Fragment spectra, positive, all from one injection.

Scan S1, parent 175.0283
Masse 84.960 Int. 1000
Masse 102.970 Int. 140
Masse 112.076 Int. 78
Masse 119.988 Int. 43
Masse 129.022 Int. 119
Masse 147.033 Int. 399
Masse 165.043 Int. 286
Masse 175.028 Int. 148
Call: Likely calcium adduct ion: CaC5H11O4+. Confidence 0.74. It comes off at 0.3 min.

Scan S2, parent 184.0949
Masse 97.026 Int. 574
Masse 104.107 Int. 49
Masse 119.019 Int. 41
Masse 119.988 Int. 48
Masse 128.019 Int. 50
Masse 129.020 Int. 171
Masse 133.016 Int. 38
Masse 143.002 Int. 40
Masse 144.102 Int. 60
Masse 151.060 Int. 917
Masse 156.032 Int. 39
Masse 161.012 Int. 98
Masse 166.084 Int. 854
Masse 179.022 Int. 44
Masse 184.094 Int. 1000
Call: Tentative composition C7H15NNaO3+. This spectrum alone may not be enough to confirm it. Confidence 0.71. It comes off at 0.3 min.
Fragment ions: 97.026 C3H6NaO2+; 104.107 C5H14NO+; 144.102 C7H14NO2+; 166.084 C7H13NNaO2+; 184.094 C7H15NNaO3+ (precursor)

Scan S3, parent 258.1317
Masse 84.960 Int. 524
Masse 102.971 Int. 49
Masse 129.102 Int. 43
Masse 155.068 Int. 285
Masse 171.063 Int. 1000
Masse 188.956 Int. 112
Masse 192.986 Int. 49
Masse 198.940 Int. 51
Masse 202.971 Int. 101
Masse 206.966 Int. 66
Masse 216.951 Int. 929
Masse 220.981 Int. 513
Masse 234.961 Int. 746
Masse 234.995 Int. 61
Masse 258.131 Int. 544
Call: Tentative composition C10H21NNaO5+. This ion alone may not settle the call. Some main peaks are unassigned, so the spectrum may be mixed. It comes off at 0.3 min.

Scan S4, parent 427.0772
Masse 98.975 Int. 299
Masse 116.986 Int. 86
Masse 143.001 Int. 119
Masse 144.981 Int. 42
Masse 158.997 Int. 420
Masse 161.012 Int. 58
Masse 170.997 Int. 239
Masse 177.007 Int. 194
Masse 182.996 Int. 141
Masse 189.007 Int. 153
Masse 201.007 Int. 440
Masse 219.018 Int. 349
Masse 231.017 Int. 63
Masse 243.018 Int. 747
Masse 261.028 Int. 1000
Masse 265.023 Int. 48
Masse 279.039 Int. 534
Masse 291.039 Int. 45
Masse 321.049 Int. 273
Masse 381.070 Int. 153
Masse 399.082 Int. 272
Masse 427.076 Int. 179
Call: Reads as metal adduct ion. Confidence 0.58. It comes off at 0.3 min.

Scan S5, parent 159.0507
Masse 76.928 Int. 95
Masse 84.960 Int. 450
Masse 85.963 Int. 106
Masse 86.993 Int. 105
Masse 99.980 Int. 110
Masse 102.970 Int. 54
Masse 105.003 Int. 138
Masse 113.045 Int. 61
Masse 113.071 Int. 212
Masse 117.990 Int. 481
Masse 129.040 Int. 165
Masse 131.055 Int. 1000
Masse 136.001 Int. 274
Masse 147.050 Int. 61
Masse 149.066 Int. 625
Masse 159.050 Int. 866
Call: Likely magnesium adduct ion: MgC5H11O4+. Confidence 0.62. It comes off at 0.3 min.

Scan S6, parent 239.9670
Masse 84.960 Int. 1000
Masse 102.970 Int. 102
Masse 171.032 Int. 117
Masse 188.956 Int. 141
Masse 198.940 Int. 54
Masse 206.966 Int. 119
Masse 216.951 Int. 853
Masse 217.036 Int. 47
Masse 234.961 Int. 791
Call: Reads as inorganic or metal-containing ion. Confidence 0.80. It comes off at 0.4 min.

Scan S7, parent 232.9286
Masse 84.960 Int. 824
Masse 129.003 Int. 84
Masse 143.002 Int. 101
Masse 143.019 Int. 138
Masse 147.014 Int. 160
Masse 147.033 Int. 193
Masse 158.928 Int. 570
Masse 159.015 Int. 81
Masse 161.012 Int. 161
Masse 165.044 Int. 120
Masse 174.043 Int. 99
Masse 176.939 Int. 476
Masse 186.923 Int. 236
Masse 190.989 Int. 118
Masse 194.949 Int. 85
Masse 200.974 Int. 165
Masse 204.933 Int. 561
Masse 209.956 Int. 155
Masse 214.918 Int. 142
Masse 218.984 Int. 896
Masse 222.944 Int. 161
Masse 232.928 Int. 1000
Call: Reads as inorganic or metal-containing ion. Confidence 0.80. It comes off at 0.4 min.

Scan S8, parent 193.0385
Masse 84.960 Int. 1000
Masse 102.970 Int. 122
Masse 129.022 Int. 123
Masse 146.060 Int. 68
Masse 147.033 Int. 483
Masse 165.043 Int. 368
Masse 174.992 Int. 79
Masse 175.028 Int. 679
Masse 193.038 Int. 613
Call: Likely calcium adduct ion: CaC5H13O5+. Confidence 0.79. It comes off at 0.4 min.

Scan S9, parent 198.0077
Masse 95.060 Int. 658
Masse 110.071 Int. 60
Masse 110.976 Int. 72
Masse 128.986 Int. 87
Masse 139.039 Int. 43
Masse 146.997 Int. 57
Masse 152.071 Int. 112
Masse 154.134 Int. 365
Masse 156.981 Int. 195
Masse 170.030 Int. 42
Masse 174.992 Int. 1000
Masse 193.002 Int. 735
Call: Reads as metal adduct ion. Confidence 0.61. It comes off at 0.4 min.

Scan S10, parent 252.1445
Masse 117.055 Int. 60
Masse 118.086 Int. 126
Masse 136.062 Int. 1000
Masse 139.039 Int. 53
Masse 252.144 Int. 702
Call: By mass alone: 136.062 C5H6N5+, 118.086 C5H12NO2+, 117.055 C5H9O3+. It comes off at 0.4 min.

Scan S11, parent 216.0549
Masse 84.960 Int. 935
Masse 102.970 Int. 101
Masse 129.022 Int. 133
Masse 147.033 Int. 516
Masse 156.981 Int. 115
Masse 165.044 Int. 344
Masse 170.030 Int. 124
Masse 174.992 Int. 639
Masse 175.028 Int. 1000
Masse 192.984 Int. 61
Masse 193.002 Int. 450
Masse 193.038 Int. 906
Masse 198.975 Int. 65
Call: Likely calcium adduct ion: CaC7H14NO4+. Confidence 0.71. It comes off at 0.4 min.

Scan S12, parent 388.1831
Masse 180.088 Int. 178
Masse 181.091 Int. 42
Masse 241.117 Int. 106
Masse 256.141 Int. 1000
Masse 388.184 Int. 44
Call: Likely formula C15H25N5O7 ([M+H]+, ion C15H26N5O7+). Confidence 0.80. It comes off at 0.4 min.
Fragment ions: 180.088 C7H10N5O+; 241.117 C9H15N5O3+•; 256.141 C10H18N5O3+; 388.184 C15H26N5O7+ (precursor)

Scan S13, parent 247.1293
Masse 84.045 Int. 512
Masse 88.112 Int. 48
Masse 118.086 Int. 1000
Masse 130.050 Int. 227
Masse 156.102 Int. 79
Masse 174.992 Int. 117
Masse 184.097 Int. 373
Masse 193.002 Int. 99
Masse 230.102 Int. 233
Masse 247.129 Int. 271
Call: [M+H]+ of C10H18N2O5, probably gamma-glutamylvaline, CC(C)C(NC(=O)CCC(N)C(=O)O)C(=O)O. Likely class: Carboxylic acids and derivatives. Confidence 0.72. It comes off at 0.5 min.
Fragment ions: 84.045 C4H6NO+; 88.112 C5H14N+; 118.086 C5H12NO2+ (*NC(C(=O)O)C(C)C); 130.050 C5H8NO3+ (*C(=O)CCC(N)C(=O)O); 156.102 C8H14NO2+; 184.097 C9H14NO3+; 230.102 C10H16NO5+; 247.129 C10H19N2O5+ (precursor)
Structure candidates for C10H18N2O5 [M+H]+, most likely first: 0.72 gamma-glutamylvaline, CC(C)C(NC(=O)CCC(N)C(=O)O)C(=O)O; 0.08 2-amino-5-[[(1S)-1-carboxybutyl]amino]-5-oxopentanoic acid, CCCC(NC(=O)CCC(N)C(=O)O)C(=O)O; 0.20 other

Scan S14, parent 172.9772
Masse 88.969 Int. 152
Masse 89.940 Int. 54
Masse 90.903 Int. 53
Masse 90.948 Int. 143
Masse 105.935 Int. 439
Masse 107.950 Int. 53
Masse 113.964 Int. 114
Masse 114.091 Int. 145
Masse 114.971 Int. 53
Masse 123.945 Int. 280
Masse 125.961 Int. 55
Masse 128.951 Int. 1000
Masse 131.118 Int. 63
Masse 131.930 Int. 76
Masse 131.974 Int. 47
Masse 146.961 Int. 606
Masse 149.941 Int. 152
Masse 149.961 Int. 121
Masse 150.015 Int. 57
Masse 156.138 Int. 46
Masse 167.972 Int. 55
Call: Reads as inorganic or metal-containing ion. Confidence 0.80. It comes off at 0.5 min.

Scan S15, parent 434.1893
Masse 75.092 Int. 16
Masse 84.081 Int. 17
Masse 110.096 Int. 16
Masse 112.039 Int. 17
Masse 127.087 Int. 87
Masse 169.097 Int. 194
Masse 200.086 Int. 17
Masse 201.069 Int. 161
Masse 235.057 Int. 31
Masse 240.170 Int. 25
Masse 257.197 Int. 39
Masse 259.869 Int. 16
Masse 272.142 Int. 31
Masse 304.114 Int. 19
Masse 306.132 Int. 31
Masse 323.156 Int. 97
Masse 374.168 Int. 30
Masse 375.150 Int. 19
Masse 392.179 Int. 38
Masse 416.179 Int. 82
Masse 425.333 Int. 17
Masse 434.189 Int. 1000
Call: Likely formula C17H31N5O4S2 ([M+H]+, ion C17H32N5O4S2+). Confidence 0.83. It comes off at 0.5 min.
Fragment ions: 75.092 C3H11N2+; 84.081 C5H10N+; 110.096 C7H12N+; 112.039 C5H6NO2+; 127.087 C6H11N2O+; 169.097 C8H13N2O2+; 200.086 C8H14N3OS+; 240.170 C12H22N3O2+; 257.197 C12H25N4O2+; 272.142 C12H22N3O2S+; 304.114 C12H22N3O2S2+; 323.156 C12H27N4O2S2+; 374.168 C15H28N5O2S2+; 392.179 C15H30N5O3S2+; 416.179 C17H30N5O3S2+; 434.189 C17H32N5O4S2+ (precursor)

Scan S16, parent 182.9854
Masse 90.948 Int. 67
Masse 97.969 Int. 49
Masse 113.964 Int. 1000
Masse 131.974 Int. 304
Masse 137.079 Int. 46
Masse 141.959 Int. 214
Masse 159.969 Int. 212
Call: Reads as inorganic or metal-containing ion. Confidence 0.80. It comes off at 0.5 min.

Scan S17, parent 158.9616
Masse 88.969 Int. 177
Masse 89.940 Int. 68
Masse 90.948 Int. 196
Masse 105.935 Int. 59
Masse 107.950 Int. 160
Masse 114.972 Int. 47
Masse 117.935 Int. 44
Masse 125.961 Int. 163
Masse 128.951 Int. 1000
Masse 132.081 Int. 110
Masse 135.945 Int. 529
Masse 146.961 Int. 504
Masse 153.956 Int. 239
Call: Reads as inorganic or metal-containing ion. Confidence 0.80. It comes off at 0.6 min.

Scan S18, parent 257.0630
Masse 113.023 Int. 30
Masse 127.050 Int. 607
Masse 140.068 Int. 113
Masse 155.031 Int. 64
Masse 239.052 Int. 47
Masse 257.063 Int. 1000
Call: Tentative composition C9H14NaO7+. This scan alone may not settle the call. It comes off at 0.6 min.

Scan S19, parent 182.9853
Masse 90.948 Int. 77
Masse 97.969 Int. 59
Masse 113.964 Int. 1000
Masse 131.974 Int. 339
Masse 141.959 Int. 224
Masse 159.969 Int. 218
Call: Reads as inorganic or metal-containing ion. Confidence 0.80. It comes off at 1.3 min.

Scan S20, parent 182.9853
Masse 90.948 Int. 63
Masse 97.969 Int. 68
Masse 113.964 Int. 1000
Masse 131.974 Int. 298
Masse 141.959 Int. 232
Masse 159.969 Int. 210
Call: Reads as inorganic or metal-containing ion. Confidence 0.80. It comes off at 1.7 min.

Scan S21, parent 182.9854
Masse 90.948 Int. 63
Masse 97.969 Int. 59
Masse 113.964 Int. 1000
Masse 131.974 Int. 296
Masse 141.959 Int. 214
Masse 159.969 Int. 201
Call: Reads as inorganic or metal-containing ion. Confidence 0.80. It comes off at 2.1 min.

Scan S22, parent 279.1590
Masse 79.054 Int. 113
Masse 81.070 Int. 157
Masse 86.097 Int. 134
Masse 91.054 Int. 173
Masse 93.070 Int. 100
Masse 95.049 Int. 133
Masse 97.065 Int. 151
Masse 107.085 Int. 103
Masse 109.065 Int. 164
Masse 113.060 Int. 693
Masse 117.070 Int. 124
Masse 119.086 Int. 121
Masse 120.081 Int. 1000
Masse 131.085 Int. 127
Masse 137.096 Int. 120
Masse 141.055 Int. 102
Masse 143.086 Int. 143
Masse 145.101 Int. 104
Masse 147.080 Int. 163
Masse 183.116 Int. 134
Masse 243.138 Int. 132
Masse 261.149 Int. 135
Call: Precursor loses H2O to 261.149, 2 H2O to 243.138. By mass alone: 145.101 C11H13+, 143.086 C11H11+, 141.055 C7H9O3+, 137.096 C9H13O+, 131.085 C10H11+, 120.081 C8H10N+, 119.086 C9H11+, 117.070 C9H9+, 113.060 C6H9O2+, 109.065 C7H9O+, 107.085 C8H11+, 97.065 C6H9O+, 95.049 C6H7O+, 93.070 C7H9+, 91.054 C7H7+, 86.097 C5H12N+, 81.070 C6H9+, 79.054 C6H7+. It comes off at 2.5 min.

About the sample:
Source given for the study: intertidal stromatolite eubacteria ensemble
Instrument: Q Exactive
Preparation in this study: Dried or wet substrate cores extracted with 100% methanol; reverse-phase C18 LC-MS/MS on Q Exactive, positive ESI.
Core depth: top
Method: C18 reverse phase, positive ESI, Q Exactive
Extract: methanol (100%)
Time: day 2
Setting: Lower of pool
Material: stromatolite substrate core
Title: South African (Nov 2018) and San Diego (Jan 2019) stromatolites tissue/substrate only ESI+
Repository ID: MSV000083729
